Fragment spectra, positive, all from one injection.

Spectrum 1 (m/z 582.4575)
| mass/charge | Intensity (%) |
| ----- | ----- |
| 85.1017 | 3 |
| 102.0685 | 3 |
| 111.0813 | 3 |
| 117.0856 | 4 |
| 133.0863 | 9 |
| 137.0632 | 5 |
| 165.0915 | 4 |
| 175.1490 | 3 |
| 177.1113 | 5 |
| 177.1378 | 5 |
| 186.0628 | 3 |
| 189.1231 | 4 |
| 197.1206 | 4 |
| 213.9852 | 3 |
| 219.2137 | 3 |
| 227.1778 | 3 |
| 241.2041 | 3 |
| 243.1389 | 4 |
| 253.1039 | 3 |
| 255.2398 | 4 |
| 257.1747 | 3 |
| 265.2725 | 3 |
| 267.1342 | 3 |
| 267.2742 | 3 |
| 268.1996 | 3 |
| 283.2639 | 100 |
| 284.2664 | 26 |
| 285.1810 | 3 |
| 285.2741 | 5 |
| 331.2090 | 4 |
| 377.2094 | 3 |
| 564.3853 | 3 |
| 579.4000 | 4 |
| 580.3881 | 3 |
Tentative composition C30H64NO9+. (p = 0.55). Retention 7.5 min.
Peaks:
- 283.2639: C18H35O2+
- 177.1113: C8H17O4+
- 165.0915: C10H13O2+
- 133.0863: C6H13O3+

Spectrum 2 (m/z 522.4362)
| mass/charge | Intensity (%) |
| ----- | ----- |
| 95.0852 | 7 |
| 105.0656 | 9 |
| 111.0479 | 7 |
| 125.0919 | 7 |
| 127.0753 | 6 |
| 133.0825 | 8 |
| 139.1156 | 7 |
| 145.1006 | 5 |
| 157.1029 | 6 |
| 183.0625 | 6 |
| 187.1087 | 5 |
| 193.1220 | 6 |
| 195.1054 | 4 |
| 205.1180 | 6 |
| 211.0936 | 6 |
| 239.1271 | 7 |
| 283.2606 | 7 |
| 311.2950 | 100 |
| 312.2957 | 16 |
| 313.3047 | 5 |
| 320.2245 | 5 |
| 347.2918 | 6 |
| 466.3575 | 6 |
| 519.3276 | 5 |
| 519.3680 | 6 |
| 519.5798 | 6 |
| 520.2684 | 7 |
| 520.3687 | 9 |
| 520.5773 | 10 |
Ion formula C28H60NO7+; adduct and structure open. This scan alone may not settle the call. Much of the strong signal is not assigned to this ion. Retention 8.1 min.

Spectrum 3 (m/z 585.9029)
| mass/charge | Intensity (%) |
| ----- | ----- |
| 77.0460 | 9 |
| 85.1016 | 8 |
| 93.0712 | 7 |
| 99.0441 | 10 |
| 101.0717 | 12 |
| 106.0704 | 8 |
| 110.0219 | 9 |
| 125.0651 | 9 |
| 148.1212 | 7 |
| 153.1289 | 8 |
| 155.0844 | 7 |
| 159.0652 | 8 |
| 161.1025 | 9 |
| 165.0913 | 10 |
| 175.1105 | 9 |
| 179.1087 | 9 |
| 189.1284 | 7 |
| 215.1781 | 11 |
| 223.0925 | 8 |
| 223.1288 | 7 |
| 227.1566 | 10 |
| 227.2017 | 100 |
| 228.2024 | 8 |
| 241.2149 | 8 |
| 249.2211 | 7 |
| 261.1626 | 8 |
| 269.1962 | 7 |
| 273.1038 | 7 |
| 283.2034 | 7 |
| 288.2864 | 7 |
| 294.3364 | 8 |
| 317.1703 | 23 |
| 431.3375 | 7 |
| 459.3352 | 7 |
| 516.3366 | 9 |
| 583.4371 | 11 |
Small ions: 101.0717 C4H9N2O+, 85.1016 C6H13+. Retention 8.5 min.

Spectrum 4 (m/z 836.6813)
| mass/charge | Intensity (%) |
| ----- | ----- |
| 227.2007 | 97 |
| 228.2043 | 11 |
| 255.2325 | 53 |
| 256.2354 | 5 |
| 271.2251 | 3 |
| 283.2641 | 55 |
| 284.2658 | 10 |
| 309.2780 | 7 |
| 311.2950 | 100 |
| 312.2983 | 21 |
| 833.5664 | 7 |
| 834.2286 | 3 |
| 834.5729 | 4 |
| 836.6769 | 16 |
[M+NH4]+ of C46H90O11; a weak lead is CCCCCCCCCCCCCCCCCC(=O)OCCOCCOCCOCCOCCOCCOCCOCCOC(=O)CCCCCCCCCCC or something close to it. (p = 0.51). Retention 8.7 min.
Candidates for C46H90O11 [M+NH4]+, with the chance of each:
- CCCCCCCCCCCCCCCCCC(=O)OCCOCCOCCOCCOCCOCCOCCOCCOC(=O)CCCCCCCCCCC, p=0.51
- something else, p=0.49
Peaks:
- 836.6769: precursor
- 311.2950: C20H39O2+
- 309.2780: C20H37O2+
- 283.2641: C18H35O2+
- 255.2325: C16H31O2+
- 227.2007: C14H27O2+

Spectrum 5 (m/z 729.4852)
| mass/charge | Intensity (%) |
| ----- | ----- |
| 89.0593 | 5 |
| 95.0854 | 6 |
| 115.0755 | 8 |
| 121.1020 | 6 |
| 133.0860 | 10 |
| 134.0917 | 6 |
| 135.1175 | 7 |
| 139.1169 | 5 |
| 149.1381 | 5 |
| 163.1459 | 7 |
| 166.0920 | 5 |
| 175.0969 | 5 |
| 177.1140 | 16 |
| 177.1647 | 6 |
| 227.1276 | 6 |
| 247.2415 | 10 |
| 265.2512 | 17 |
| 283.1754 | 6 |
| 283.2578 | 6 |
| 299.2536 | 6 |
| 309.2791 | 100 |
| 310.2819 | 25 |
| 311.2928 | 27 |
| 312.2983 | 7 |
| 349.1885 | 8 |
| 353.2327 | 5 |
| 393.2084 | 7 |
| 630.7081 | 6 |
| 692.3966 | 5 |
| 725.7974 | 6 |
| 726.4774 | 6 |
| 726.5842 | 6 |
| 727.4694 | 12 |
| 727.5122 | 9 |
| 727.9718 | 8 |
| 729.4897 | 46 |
Small ions: 135.1175 C10H15+, 121.1020 C9H13+, 95.0854 C7H11+, 89.0593 C4H9O2+. Retention 8.9 min.

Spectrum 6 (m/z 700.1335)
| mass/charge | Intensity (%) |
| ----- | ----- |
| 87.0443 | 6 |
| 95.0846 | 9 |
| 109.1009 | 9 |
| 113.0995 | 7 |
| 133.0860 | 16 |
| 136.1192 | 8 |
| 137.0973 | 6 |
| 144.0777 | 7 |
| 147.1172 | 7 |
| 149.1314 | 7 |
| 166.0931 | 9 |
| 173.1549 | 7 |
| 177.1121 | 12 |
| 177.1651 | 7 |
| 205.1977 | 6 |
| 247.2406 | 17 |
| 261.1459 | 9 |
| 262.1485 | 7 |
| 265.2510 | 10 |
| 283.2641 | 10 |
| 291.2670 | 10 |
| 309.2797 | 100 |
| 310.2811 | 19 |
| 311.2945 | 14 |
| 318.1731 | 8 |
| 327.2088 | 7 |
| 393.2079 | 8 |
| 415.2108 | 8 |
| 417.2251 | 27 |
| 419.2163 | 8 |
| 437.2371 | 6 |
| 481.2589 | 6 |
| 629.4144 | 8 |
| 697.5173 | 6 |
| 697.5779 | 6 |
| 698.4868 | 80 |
Small ions: 147.1172 C11H15+, 109.1009 C8H13+, 87.0443 C4H7O2+. Retention 8.9 min.

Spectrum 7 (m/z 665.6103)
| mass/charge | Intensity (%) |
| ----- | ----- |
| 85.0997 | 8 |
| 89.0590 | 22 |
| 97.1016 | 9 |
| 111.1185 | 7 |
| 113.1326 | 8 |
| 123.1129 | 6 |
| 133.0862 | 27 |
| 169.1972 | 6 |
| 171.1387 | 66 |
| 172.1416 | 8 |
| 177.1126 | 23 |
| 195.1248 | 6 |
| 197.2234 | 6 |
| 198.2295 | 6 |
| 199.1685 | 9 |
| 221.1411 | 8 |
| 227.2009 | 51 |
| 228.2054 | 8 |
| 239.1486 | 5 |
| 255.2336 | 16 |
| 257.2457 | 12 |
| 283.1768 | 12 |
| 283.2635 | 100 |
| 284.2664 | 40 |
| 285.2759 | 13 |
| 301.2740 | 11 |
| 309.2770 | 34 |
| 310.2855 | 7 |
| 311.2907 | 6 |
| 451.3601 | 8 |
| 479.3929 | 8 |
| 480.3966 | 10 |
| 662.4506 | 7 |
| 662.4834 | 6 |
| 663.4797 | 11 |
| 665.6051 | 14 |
Small ions: 171.1387 C10H19O2+, 133.0862 C6H13O3+, 113.1326 C8H17+, 97.1016 C7H13+, 89.0590 C4H9O2+. Commonly read as 133.0862 (polyethylene glycol unit), 89.0590 (polyethylene glycol unit), though other structures fit. Retention 9.0 min.

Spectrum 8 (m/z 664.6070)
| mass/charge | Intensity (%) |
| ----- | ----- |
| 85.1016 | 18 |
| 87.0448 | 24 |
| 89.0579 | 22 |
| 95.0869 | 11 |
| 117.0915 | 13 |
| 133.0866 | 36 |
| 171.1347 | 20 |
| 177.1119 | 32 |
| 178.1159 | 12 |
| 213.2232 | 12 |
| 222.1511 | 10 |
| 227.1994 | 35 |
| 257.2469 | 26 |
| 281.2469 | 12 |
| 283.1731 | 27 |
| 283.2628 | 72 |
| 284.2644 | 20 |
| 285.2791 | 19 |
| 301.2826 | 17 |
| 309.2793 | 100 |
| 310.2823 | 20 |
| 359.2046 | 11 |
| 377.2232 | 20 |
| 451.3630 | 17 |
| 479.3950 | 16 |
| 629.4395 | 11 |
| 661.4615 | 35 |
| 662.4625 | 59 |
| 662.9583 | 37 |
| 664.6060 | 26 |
Small ions: 133.0866 C6H13O3+, 117.0915 C6H13O2+, 87.0448 C4H7O2+, 85.1016 C6H13+. Commonly read as 133.0866 (polyethylene glycol unit), though other structures fit. Retention 9.0 min.

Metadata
Organism: Homo sapiens
MS platform: maXis
Preparation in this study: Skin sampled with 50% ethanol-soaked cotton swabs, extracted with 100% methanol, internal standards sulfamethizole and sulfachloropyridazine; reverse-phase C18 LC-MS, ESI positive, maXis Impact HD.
Sample metadata: clinical group: transplant recipients, chronic illness; time: clinic visit; treatment: immunosuppressant therapy after organ transplant; side: Left; material: face skin swab; method: reverse phase C18, ESI positive, maXis Impact HD; extract: methanol 100%
Data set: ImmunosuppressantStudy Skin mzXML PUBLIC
